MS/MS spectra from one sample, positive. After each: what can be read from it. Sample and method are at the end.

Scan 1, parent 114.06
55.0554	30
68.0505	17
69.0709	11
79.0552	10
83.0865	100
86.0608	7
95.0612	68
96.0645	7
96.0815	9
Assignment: Formula: undetermined. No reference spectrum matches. Retention 6.9 min.

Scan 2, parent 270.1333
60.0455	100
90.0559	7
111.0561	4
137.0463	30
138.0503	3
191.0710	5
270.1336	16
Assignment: Low-mass fragments fit 137.0463 C5H5N4O+, 90.0559 C3H8NO2+, 60.0455 C2H6NO+. Formula: undetermined. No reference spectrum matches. Retention 6.9 min.

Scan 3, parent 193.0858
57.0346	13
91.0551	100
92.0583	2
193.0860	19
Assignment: Low-mass fragments fit 91.0551 C7H7+, 57.0346 C3H5O+. Formula: undetermined. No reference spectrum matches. Retention 6.9 min.

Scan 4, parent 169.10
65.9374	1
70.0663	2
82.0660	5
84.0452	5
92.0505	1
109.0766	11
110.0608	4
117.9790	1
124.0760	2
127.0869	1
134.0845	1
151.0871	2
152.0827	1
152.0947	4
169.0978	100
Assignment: Low-mass fragments fit 92.0505 C6H6N+, 82.0660 C5H8N+, 70.0663 C4H8N+. Formula: undetermined. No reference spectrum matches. Retention 6.9 min.

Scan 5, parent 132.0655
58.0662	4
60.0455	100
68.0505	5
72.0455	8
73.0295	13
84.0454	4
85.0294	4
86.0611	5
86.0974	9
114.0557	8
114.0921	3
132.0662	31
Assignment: Low-mass fragments fit 114.0557 C5H8NO2+, 73.0295 C3H5O2+, 72.0455 C3H6NO+, 68.0505 C4H6N+. Formula: undetermined. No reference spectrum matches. Retention 7.0 min.

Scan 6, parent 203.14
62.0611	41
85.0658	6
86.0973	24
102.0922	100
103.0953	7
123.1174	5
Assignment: Low-mass fragments fit 123.1174 C9H15+, 102.0922 C5H12NO+, 86.0973 C5H12N+, 85.0658 C5H9O+, 62.0611 C2H8NO+. Formula: undetermined. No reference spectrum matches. Retention 7.0 min.

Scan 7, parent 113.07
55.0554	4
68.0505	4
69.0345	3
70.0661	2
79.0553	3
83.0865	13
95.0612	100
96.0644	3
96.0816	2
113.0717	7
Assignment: Low-mass fragments fit 95.0612 C5H7N2+. Formula: undetermined. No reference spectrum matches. Retention 7.0 min.

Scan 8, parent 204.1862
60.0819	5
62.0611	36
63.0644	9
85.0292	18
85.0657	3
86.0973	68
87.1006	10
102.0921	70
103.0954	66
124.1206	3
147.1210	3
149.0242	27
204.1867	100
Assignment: Formula: undetermined. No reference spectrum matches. Retention 7.0 min.

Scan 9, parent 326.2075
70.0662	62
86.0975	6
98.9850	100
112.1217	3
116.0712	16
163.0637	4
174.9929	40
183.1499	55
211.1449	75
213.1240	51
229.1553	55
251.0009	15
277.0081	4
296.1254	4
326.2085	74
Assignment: Low-mass fragments fit 116.0712 C5H10NO2+, 86.0975 C5H12N+, 70.0662 C4H8N+. Formula: undetermined. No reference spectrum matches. Retention 7.1 min.

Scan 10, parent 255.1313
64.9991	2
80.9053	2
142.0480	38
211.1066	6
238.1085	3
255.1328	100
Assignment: Formula: undetermined. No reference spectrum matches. Retention 7.1 min.

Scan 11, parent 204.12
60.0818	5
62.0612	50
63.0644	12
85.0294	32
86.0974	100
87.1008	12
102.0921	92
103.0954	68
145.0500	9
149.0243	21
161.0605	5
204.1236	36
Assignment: Low-mass fragments fit 62.0612 C2H8NO+. Formula: undetermined. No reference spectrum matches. Retention 7.1 min.

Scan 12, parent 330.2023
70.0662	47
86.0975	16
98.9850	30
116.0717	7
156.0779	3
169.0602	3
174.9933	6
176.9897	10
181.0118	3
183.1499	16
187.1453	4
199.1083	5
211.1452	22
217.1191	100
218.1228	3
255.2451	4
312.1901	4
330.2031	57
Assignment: Low-mass fragments fit 116.0717 C5H10NO2+, 86.0975 C5H12N+, 70.0662 C4H8N+. Formula: undetermined. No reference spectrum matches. Retention 7.1 min.

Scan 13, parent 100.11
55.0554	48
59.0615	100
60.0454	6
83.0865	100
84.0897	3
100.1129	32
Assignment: Formula: undetermined. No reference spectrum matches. Retention 7.1 min.

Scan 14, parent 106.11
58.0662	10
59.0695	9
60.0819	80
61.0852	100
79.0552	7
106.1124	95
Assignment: Low-mass fragments fit 60.0819 C3H10N+. Formula: undetermined. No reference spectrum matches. Retention 7.2 min.

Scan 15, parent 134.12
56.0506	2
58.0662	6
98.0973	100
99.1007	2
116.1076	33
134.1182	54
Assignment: Low-mass fragments fit 116.1076 C6H14NO+, 58.0662 C3H8N+. Formula: undetermined. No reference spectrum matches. Retention 7.2 min.

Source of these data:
MS platform: Q Exactive
Preparation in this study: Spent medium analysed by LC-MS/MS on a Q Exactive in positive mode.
Method: Q Exactive, positive mode, LC-MS/MS
Treatment: no bacteria (control)
Run type: medium control
Material: spent medium
Project: Avena isolates exudates uptake
Tags: Avena, isolates, exudates, uptake
Accession: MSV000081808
